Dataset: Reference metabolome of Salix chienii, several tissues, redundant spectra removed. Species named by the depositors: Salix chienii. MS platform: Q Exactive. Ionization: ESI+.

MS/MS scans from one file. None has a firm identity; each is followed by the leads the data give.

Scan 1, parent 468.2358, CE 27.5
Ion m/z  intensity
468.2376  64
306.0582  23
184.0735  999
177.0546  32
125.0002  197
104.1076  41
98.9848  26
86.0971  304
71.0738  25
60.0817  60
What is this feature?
Tentatively the lipid LPC 12:2;O2 (C20H38NO9P, [M+H]+).
Peak formulas, by exact mass: 468.2376 precursor; 184.0735 C5H15NO4P+; 125.0002 C2H6O4P+; 104.1076 C5H14NO+; 86.0971 C5H12N+; 60.0817 C3H10N+

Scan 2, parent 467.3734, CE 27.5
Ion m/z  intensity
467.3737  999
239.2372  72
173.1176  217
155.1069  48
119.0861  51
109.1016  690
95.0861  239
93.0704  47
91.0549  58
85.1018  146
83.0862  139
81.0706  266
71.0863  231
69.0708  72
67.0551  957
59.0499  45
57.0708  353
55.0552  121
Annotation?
Ion formula probably C28H51O5+.
Peak formulas, by exact mass: 467.3737 precursor; 239.2372 C16H31O+; 173.1176 C9H17O3+; 155.1069 C9H15O2+; 119.0861 C9H11+; 109.1016 C8H13+; 95.0861 C7H11+; 93.0704 C7H9+; 91.0549 C7H7+; 85.1018 C6H13+; 83.0862 C6H11+; 81.0706 C6H9+; 71.0863 C5H11+; 69.0708 C5H9+; 67.0551 C5H7+; 59.0499 C3H7O+; 57.0708 C4H9+; 55.0552 C4H7+

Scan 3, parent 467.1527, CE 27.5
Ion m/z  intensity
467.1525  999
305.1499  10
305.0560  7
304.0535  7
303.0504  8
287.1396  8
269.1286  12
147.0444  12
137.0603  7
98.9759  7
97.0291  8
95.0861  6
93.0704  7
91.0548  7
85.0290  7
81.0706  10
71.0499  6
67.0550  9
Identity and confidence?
Ion formula probably C20H28NaO11+.
Peak formulas, by exact mass: 467.1525 precursor; 147.0444 C9H7O2+; 137.0603 C8H9O2+; 97.0291 C5H5O2+; 95.0861 C7H11+; 93.0704 C7H9+; 91.0548 C7H7+; 85.0290 C4H5O2+; 81.0706 C6H9+; 71.0499 C4H7O+; 67.0550 C5H7+

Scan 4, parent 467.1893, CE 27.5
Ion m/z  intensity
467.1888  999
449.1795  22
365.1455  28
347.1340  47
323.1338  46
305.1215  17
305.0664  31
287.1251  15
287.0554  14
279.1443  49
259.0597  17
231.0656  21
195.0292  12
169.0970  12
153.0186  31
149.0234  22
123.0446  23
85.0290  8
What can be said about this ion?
Losses from the precursor: H2O to 449.1795, C6H12O6 to 287.1251. Small ions: 123.0446 C7H7O2+, 85.0290 C4H5O2+. Formula: undetermined. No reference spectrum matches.

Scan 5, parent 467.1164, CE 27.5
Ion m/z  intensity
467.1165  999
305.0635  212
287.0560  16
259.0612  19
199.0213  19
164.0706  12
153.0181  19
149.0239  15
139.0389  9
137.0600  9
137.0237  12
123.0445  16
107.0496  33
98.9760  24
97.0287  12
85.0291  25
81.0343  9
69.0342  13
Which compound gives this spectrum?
Losses from the precursor: C6H10O5 to 305.0635. Small ions: 123.0445 C7H7O2+, 107.0496 C7H7O+, 97.0287 C5H5O2+, 85.0291 C4H5O2+, 69.0342 C4H5O+. Formula: undetermined. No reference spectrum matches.

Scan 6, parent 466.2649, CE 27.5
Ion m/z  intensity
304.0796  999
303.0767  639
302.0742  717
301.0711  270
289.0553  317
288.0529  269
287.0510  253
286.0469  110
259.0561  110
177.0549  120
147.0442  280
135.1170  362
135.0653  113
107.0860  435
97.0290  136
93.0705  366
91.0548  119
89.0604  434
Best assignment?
Small ions: 135.1170 C10H15+, 107.0860 C8H11+, 97.0290 C5H5O2+, 93.0705 C7H9+, 91.0548 C7H7+, 89.0604 C4H9O2+. Commonly read as 89.0604 (polyethylene glycol unit), though other structures fit. Formula: undetermined. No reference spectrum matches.

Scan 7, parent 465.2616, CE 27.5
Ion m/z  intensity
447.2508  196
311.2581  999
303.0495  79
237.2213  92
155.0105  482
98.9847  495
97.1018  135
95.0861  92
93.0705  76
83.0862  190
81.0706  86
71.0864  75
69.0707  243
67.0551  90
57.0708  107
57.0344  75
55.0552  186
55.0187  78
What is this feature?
Tentatively the lipid LPG 16:1 (C22H43O9P, [M+H-H2O]+).
Peak formulas, by exact mass: 447.2508 C22H40O7P+ (loss of H2O); 311.2581 C19H35O3+ (loss of C3H7O5P); 237.2213 C16H29O+; 155.0105 C3H8O5P+; 98.9847 H4O4P+; 97.1018 C7H13+; 95.0861 C7H11+; 93.0705 C7H9+; 83.0862 C6H11+; 81.0706 C6H9+; 71.0864 C5H11+; 69.0707 C5H9+; 67.0551 C5H7+; 57.0708 C4H9+; 57.0344 C3H5O+; 55.0552 C4H7+; 55.0187 C3H3O+

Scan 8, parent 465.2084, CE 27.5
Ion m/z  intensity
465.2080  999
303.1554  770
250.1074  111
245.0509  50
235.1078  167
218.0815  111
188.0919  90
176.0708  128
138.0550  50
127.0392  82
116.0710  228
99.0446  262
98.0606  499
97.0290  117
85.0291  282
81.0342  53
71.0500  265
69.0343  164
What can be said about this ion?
[M+H]+ of C19H32N2O11; a weak lead is COC1=C(NC(CCC(N)=O)COC2OC(CO)C(O)C(O)C2O)CC(O)(CO)CC1=O or something close to it.
Peak formulas, by exact mass: 465.2080 precursor; 303.1554 C13H23N2O6+ (loss of C6H10O5); 250.1074 C13H16NO4+; 245.0509 C6H13O10+; 235.1078 C12H15N2O3+; 218.0815 C12H12NO3+; 188.0919 C8H14NO4+; 176.0708 C10H10NO2+; 138.0550 C7H8NO2+; 127.0392 C6H7O3+; 116.0710 C5H10NO2+; 99.0446 C5H7O2+; 98.0606 C5H8NO+; 97.0290 C5H5O2+; 85.0291 C4H5O2+; 81.0342 C5H5O+; 71.0500 C4H7O+; 69.0343 C4H5O+
Ranked candidates for C19H32N2O11 [M+H]+: 26% COC1=C(NC(CCC(N)=O)COC2OC(CO)C(O)C(O)C2O)CC(O)(CO)CC1=O; 13% COC1=C(NC(CCC(N)=O)COC2C(CO)OC(O)C(O)C2O)CC(O)(CO)CC1=O; 61% something else

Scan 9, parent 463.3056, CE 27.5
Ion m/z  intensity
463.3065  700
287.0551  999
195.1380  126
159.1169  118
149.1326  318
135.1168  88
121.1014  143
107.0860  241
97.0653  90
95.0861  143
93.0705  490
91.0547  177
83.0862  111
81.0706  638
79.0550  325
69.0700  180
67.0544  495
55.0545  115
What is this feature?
Ion formula C27H43O6+; adduct and structure open.
Peak formulas, by exact mass: 463.3065 precursor; 195.1380 C12H19O2+; 159.1169 C12H15+; 149.1326 C11H17+; 135.1168 C10H15+; 121.1014 C9H13+; 107.0860 C8H11+; 97.0653 C6H9O+; 95.0861 C7H11+; 93.0705 C7H9+; 91.0547 C7H7+; 83.0862 C6H11+; 81.0706 C6H9+; 79.0550 C6H7+; 69.0700 C5H9+; 67.0544 C5H7+; 55.0545 C4H7+

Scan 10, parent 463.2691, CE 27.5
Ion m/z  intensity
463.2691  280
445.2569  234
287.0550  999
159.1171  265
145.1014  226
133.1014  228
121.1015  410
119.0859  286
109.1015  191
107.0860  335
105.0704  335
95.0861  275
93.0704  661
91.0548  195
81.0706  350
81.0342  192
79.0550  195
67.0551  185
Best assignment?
Ion formula probably C26H39O7+.
Peak formulas, by exact mass: 463.2691 precursor; 159.1171 C12H15+; 145.1014 C11H13+; 133.1014 C10H13+; 121.1015 C9H13+; 119.0859 C9H11+; 109.1015 C8H13+; 107.0860 C8H11+; 105.0704 C8H9+; 95.0861 C7H11+; 93.0704 C7H9+; 91.0548 C7H7+; 81.0706 C6H9+; 81.0342 C5H5O+; 79.0550 C6H7+; 67.0551 C5H7+

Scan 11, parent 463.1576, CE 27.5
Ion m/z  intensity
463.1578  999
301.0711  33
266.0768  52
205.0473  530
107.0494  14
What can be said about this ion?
Ion C21H28NaO10+, likely [M+Na]+ of C21H28O10; structure open.
Peak formulas, by exact mass: 463.1578 precursor; 205.0473 C9H10NaO4+
Ranked candidates for C21H28O10 [M+Na]+: 39% COc1cc(C(O)C(CO)Oc2c(OC)cc(C(O)C(O)CO)cc2OC)ccc1O; 61% something else

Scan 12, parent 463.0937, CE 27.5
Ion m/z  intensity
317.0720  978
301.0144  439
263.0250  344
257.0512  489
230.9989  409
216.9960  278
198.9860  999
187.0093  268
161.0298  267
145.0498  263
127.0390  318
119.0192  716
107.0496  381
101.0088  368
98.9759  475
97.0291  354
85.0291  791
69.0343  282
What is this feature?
Small ions: 107.0496 C7H7O+, 97.0291 C5H5O2+, 85.0291 C4H5O2+, 69.0343 C4H5O+. Formula: undetermined. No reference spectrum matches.

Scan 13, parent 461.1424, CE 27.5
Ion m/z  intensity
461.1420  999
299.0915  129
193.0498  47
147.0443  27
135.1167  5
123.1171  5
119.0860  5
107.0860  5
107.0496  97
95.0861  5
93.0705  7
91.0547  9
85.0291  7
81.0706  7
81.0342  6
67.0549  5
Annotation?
Losses from the precursor: C6H10O5 to 299.0915. Small ions: 107.0496 C7H7O+, 93.0705 C7H9+, 91.0547 C7H7+, 85.0291 C4H5O2+, 81.0706 C6H9+. Formula candidates: C23H25O10+ (score 0.38, explains 100%); C21H26NaO10+ (score 0.13, explains 100%). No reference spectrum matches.

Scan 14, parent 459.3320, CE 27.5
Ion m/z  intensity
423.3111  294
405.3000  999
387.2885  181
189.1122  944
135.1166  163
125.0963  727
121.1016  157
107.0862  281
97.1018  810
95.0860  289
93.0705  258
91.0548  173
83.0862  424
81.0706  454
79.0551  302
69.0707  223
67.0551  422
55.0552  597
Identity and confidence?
Losses from the precursor: 2 H2O to 423.3111, 3 H2O to 405.3000. Formula candidates: C25H47O7+ (score 0.77, explains 94%). If right, neutral C25H46O7, [M+H]+. Assuming C25H47O7+: assigned ions: 423.3111 C25H43O5+, 405.3000 C25H41O4+, 387.2885 C25H39O3+, 189.1122 C9H17O4+, 135.1166 C10H15+, 125.0963 C8H13O+, 121.1016 C9H13+, 107.0862 C8H11+, 97.1018 C7H13+, 95.0860 C7H11+, 93.0705 C7H9+, 91.0548 C7H7+, 83.0862 C6H11+, 81.0706 C6H9+, 79.0551 C6H7+, 69.0707 C5H9+, 67.0551 C5H7+, 55.0552 C4H7+. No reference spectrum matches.

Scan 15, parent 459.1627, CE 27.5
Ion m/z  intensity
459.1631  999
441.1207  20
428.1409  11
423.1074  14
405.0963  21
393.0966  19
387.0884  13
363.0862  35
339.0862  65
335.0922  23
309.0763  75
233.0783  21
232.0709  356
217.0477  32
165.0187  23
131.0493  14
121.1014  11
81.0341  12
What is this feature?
Ion formula probably C22H28NaO9+.
Peak formulas, by exact mass: 459.1631 precursor; 335.0922 C20H15O5+ (loss of C2H13NaO4); 233.0783 C11H14NaO4+; 232.0709 C11H13NaO4+•; 217.0477 C10H10NaO4+; 165.0187 C8H5O4+

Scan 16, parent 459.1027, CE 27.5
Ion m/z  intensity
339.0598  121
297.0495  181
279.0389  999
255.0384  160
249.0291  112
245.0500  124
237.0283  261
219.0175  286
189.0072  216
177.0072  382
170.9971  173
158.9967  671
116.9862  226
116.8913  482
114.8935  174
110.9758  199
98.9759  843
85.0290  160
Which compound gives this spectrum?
Losses from the precursor: C6H10O5 to 297.0495, C6H12O6 to 279.0389. Small ions: 85.0290 C4H5O2+. Formula: undetermined. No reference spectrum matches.

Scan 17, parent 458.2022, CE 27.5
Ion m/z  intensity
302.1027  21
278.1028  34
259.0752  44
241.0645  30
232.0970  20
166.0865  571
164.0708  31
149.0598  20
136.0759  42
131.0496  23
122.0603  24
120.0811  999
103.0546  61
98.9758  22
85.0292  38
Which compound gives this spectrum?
Ion C21H32NO10+, likely [M+H]+ of C21H31NO10; structure open. Class: Carboxylic acids and derivatives.
Peak formulas, by exact mass: 166.0865 C9H12NO2+; 136.0759 C8H10NO+; 120.0811 C8H10N+; 103.0546 C8H7+

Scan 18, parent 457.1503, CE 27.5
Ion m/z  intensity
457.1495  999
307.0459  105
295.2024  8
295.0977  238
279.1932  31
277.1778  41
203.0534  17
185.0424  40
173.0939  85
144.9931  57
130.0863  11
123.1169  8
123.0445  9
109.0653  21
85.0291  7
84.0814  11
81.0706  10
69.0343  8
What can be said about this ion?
Losses from the precursor: C6H10O5 to 295.0977. Small ions: 109.0653 C7H9O+. Formula: undetermined. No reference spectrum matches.

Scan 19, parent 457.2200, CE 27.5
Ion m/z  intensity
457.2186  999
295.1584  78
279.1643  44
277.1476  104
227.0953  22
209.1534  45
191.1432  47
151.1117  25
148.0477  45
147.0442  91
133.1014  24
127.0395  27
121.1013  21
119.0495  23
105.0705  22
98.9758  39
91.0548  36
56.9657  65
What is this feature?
Small ions: 133.1014 C10H13+, 127.0395 C6H7O3+, 121.1013 C9H13+, 105.0705 C8H9+, 91.0548 C7H7+. Commonly read as 91.0548 (benzyl or tropylium), though other structures fit. Formula: undetermined. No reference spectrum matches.

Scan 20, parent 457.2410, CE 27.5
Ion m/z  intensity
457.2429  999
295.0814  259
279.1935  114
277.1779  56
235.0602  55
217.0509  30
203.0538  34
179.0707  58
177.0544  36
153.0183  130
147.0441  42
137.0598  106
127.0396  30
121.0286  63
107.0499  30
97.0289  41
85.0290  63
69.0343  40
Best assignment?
Losses from the precursor: C6H12O6 to 277.1779. Small ions: 127.0396 C6H7O3+, 107.0499 C7H7O+, 97.0289 C5H5O2+, 85.0290 C4H5O2+, 69.0343 C4H5O+. Formula: undetermined. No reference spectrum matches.

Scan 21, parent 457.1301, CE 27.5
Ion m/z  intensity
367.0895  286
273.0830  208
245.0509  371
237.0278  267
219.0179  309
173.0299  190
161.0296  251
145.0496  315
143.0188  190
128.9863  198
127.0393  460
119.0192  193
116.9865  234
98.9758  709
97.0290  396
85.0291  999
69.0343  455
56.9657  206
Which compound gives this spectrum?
Small ions: 127.0393 C6H7O3+, 97.0290 C5H5O2+, 85.0291 C4H5O2+, 69.0343 C4H5O+. Formula: undetermined. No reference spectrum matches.

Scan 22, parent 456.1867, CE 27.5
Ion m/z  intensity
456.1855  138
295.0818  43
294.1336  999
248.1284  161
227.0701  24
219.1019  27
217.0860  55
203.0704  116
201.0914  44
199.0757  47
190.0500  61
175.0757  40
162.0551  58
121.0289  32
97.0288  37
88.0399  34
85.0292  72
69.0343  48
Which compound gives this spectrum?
Ion C21H30NO10+, likely [M+H]+ of C21H29NO10; structure open.
Peak formulas, by exact mass: 456.1855 precursor; 295.0818 C14H15O7+ (loss of C7H15NO3); 294.1336 C15H20NO5+ (loss of C6H10O5); 248.1284 C14H18NO3+; 217.0860 C13H13O3+; 203.0704 C12H11O3+; 201.0914 C13H13O2+; 199.0757 C13H11O2+; 190.0500 C10H8NO3+; 175.0757 C11H11O2+; 162.0551 C9H8NO2+; 85.0292 C4H5O2+; 69.0343 C4H5O+

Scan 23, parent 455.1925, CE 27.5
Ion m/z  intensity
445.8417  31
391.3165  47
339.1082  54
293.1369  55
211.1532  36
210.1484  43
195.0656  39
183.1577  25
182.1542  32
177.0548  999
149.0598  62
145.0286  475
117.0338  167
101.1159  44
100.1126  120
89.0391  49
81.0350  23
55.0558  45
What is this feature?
Ion C22H31O10+, likely [M+H]+ of C22H30O10; structure open. Class: Cinnamic acids and derivatives.
Peak formulas, by exact mass: 339.1082 C16H19O8+ (loss of C6H12O2); 177.0548 C10H9O3+; 149.0598 C9H9O2+; 145.0286 C9H5O2+; 117.0338 C8H5O+; 89.0391 C7H5+
Ranked candidates for C22H30O10 [M+H]+: 17% COc1cc(C=CC(=O)OCC2OC(OC3CCCCC3O)C(O)C(O)C2O)ccc1O (in silico); 83% something else

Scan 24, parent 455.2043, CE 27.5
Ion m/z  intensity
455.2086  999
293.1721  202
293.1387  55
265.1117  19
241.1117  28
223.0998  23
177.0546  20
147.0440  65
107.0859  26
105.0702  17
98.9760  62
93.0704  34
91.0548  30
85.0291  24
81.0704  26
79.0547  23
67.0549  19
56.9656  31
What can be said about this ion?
Small ions: 107.0859 C8H11+, 105.0702 C8H9+, 93.0704 C7H9+, 91.0548 C7H7+, 85.0291 C4H5O2+, 81.0704 C6H9+, 79.0547 C6H7+, 67.0549 C5H7+. Formula: undetermined. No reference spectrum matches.

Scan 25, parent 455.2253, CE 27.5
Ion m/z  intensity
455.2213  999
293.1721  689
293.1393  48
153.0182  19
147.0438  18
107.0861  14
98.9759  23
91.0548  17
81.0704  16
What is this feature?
Losses from the precursor: C6H10O5 to 293.1721. Formula: undetermined. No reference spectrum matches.
